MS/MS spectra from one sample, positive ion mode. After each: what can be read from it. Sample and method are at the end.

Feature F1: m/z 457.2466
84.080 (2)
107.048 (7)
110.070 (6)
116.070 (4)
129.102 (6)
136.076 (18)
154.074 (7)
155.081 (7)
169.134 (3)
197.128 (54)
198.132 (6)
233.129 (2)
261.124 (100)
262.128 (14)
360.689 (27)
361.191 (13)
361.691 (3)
[M+H]+ of C24H32N4O5; a weak lead is Mabetailiamide, CC(C)C1NC(=O)C2CCCN2C(=O)C(Cc2ccc(O)cc2)NC(=O)C2CCCN2C1=O or something close to it. Estimated probability 0.55. Retention time: 96 s.
Peak formulas, by exact mass: 107.048 = C7H7O+ | 110.070 = C5H8N3+ | 116.070 = C5H10NO2+ | 129.102 = C6H13N2O+ | 136.076 = C8H10NO+ | 155.081 = C7H11N2O2+ | 197.128 = C10H17N2O2+ | 261.124 = C14H17N2O3+ | 361.191 = C23H25N2O2+
Chance of each structure for C24H32N4O5 [M+H]+: 55% Mabetailiamide, CC(C)C1NC(=O)C2CCCN2C(=O)C(Cc2ccc(O)cc2)NC(=O)C2CCCN2C1=O | 45% none of these

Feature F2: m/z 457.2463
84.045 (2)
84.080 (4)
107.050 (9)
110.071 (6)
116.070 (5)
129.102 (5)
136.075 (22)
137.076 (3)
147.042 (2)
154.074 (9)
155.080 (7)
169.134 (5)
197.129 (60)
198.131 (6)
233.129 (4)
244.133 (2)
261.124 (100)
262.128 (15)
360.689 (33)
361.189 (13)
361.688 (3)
[M+H]+ of C24H32N4O5; a weak lead is Mabetailiamide, CC(C)C1NC(=O)C2CCCN2C(=O)C(Cc2ccc(O)cc2)NC(=O)C2CCCN2C1=O or something close to it. Class: Carboxylic acids and derivatives. Estimated probability 0.55. Retention time: 95 s.
Peak formulas, by exact mass: 84.080 = C5H10N+ | 107.050 = C7H7O+ | 110.071 = C5H8N3+ | 116.070 = C5H10NO2+ | 129.102 = C6H13N2O+ | 136.075 = C8H10NO+ | 155.080 = C7H11N2O2+ | 169.134 = C9H17N2O+ | 197.129 = C10H17N2O2+ | 261.124 = C14H17N2O3+
Chance of each structure for C24H32N4O5 [M+H]+: 55% Mabetailiamide, CC(C)C1NC(=O)C2CCCN2C(=O)C(Cc2ccc(O)cc2)NC(=O)C2CCCN2C1=O | 45% none of these

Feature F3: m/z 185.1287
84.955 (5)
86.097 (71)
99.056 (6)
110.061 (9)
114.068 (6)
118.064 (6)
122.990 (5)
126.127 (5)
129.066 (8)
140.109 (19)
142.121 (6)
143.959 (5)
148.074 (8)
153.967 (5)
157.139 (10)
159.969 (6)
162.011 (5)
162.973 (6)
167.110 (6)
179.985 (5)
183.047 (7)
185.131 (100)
Tentative formulas, best first: C9H17N2O2+ 0.19. Neutral losses: C4H8 to 129.066. By mass alone: 126.127 C8H16N+, 110.061 C6H8NO+, 99.056 C4H7N2O+, 86.097 C5H12N+. Retention time: 105 s.

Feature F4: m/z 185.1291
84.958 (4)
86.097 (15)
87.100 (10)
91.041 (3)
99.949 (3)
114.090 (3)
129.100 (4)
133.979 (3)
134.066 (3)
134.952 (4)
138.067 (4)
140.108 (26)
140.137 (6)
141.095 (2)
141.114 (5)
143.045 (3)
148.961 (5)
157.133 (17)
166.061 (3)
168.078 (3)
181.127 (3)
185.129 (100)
C9H17N2O2+; most likely C9H16N2O2 as [M+H]+. No structure assigned. Estimated probability 0.81. Retention time: 105 s.
Peak formulas, by exact mass: 86.097 = C5H12N+ | 114.090 = C6H12NO+ | 140.108 = C8H14NO+ | 157.133 = C8H17N2O+ | 185.129 = C9H17N2O2+ precursor
Chance of each structure for C9H16N2O2 [M+H]+: 17% 3-methyl-6-(2-methylpropyl)piperazine-2,5-dione, CC(C)CC1NC(=O)C(C)NC1=O | 5% 3-[(2S)-Butan-2-yl]-6-methylpiperazine-2,5-dione, CCC(C)C1NC(=O)C(C)NC1=O | 4% 3,3-diethyl-6-methylpiperazine-2,5-dione, CCC1(CC)NC(=O)C(C)NC1=O | 74% none of these

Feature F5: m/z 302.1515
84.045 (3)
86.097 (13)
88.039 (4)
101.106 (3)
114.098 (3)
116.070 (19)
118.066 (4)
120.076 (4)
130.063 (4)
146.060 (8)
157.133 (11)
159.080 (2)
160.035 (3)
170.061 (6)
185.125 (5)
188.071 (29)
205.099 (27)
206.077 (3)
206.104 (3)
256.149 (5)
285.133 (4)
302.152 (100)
C16H20N3O3+; most likely C16H19N3O3 as [M+H]+. No structure assigned. Estimated probability 0.90. Retention time: 106 s.
Peak formulas, by exact mass: 84.045 = C4H6NO+ | 86.097 = C5H12N+ | 88.039 = C3H6NO2+ | 101.106 = C5H13N2+ | 116.070 = C5H10NO2+ | 118.066 = C8H8N+ | 120.076 = C3H10N3O2+ | 130.063 = C9H8N+ | 146.060 = C9H8NO+ | 159.080 = C11H11O+ | 170.061 = C11H8NO+ | 188.071 = C11H10NO2+ | 205.099 = C11H13N2O2+ | 302.152 = C16H20N3O3+ precursor
Chance of each structure for C16H19N3O3 [M+H]+: 41% prolyltryptophan, O=C(O)C(Cc1c[nH]c2ccccc12)NC(=O)C1CCCN1 | 59% none of these

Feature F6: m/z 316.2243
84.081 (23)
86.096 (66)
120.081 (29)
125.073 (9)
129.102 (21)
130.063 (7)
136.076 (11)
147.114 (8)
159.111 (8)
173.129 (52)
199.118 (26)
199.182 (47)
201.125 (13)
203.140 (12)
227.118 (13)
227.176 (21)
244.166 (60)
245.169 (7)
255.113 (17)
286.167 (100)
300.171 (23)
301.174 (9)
C15H30N3O4+; most likely C15H29N3O4 as [M+H]+. No structure assigned. Estimated probability 0.98. Retention time: 105 s.
Peak formulas, by exact mass: 84.081 = C5H10N+ | 86.096 = C5H12N+ | 120.081 = C8H10N+ | 129.102 = C6H13N2O+ | 130.063 = C9H8N+ | 136.076 = C8H10NO+ | 147.114 = C6H15N2O2+ | 173.129 = C8H17N2O2+ | 199.182 = C11H23N2O+ | 201.125 = C9H17N2O3+ | 203.140 = C9H19N2O3+ | 227.176 = C12H23N2O2+ | 244.166 = C11H22N3O3+

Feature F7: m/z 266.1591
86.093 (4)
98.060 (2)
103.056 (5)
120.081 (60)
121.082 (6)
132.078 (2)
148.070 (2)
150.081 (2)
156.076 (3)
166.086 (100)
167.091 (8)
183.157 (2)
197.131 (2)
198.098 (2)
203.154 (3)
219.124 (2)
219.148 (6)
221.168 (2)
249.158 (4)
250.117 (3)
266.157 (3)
Tentative formulas, best first: C11H24NO6+ 0.43. Retention time: 101 s.

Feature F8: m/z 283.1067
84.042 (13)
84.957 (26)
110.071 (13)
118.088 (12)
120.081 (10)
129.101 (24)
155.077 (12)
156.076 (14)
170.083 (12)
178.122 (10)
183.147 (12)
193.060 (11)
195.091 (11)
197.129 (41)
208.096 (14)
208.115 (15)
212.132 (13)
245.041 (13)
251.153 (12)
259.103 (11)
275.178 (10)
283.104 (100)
Tentative composition C14H16N2NaO3+. Another ion of the same compound would help confirm this. Retention time: 100 s.

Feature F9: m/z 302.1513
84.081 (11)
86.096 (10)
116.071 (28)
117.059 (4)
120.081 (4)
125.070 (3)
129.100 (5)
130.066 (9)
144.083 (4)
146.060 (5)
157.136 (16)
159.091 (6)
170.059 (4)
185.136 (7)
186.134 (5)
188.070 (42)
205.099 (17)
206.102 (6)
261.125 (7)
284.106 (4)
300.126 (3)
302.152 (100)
C16H20N3O3+; most likely C16H19N3O3 as [M+H]+. No structure assigned. Estimated probability 0.89. Retention time: 104 s.
Peak formulas, by exact mass: 84.081 = C5H10N+ | 86.096 = C5H12N+ | 116.071 = C5H10NO2+ | 120.081 = C8H10N+ | 125.070 = C6H9N2O+ | 130.066 = C9H8N+ | 146.060 = C9H8NO+ | 159.091 = C10H11N2+ | 170.059 = C11H8NO+ | 188.070 = C11H10NO2+ | 205.099 = C11H13N2O2+ | 261.125 = C14H17N2O3+ | 302.152 = C16H20N3O3+ precursor
Chance of each structure for C16H19N3O3 [M+H]+: 39% prolyltryptophan, O=C(O)C(Cc1c[nH]c2ccccc12)NC(=O)C1CCCN1 | 3% trp-pro, NC(Cc1c[nH]c2ccccc12)C(=O)N1CCCC1C(=O)O | 58% none of these

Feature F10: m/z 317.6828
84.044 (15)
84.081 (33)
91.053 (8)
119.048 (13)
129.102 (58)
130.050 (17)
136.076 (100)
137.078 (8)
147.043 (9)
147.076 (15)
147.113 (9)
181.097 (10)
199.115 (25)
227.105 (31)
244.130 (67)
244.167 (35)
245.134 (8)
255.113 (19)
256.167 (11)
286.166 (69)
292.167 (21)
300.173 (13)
By mass alone: 84.081 C5H10N+. Retention time: 96 s.

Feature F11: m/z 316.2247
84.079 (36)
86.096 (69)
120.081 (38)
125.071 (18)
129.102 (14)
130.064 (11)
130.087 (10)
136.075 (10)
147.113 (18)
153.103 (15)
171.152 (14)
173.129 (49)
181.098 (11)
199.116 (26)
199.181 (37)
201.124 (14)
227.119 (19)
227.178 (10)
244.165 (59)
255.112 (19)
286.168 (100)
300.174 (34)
C15H30N3O4+; most likely C15H29N3O4 as [M+H]+. No structure assigned. Estimated probability 0.97. Retention time: 104 s.
Peak formulas, by exact mass: 84.079 = C5H10N+ | 86.096 = C5H12N+ | 120.081 = C8H10N+ | 125.071 = C6H9N2O+ | 129.102 = C6H13N2O+ | 130.064 = C9H8N+ | 130.087 = C6H12NO2+ | 136.075 = C8H10NO+ | 147.113 = C6H15N2O2+ | 153.103 = C8H13N2O+ | 173.129 = C8H17N2O2+ | 199.181 = C11H23N2O+ | 201.124 = C9H17N2O3+ | 244.165 = C11H22N3O3+

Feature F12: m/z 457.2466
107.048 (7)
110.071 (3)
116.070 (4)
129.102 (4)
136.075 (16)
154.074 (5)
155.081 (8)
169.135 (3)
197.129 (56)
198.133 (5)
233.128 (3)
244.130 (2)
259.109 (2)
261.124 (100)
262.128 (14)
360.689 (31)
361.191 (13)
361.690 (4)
[M+H]+ of C24H32N4O5; a weak lead is Mabetailiamide, CC(C)C1NC(=O)C2CCCN2C(=O)C(Cc2ccc(O)cc2)NC(=O)C2CCCN2C1=O or something close to it. Estimated probability 0.57. Retention time: 96 s.
Peak formulas, by exact mass: 129.102 = C6H13N2O+ | 136.075 = C8H10NO+ | 155.081 = C7H11N2O2+ | 197.129 = C10H17N2O2+ | 261.124 = C14H17N2O3+ | 361.191 = C23H25N2O2+
Chance of each structure for C24H32N4O5 [M+H]+: 57% Mabetailiamide, CC(C)C1NC(=O)C2CCCN2C(=O)C(Cc2ccc(O)cc2)NC(=O)C2CCCN2C1=O | 43% none of these

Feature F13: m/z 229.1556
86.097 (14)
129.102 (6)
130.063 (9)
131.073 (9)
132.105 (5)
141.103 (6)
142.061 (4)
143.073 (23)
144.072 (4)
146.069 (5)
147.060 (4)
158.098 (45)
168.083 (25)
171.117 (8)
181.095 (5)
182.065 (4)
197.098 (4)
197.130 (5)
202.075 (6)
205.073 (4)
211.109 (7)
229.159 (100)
Neutral losses: CH4O to 197.130. By mass alone: 86.097 C5H12N+. Retention time: 105 s.

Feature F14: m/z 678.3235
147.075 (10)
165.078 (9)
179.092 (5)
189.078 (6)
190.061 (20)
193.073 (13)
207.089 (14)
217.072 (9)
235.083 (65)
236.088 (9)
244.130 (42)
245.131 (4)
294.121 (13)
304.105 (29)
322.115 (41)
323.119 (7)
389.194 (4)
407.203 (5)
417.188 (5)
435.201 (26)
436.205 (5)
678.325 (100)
Tentative composition C29H44N9O10+. Estimated probability 0.84. Retention time: 96 s.
Peak formulas, by exact mass: 189.078 = C9H9N4O+ | 190.061 = C9H8N3O2+ | 678.325 = C29H44N9O10+ precursor

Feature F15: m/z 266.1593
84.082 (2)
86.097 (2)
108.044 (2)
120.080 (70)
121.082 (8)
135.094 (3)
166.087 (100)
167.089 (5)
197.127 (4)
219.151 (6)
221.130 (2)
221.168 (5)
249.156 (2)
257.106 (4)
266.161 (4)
Tentative formulas, best first: C11H24NO6+ 0.52. Retention time: 102 s.

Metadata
Species named by the depositors: Escherichia coli
Instrument: maXis 4G
Material: culture supernatant
Medium: tryptic soy broth
Extract: solid-phase extraction, methanol eluate
Dataset: AMG Bloom Attack
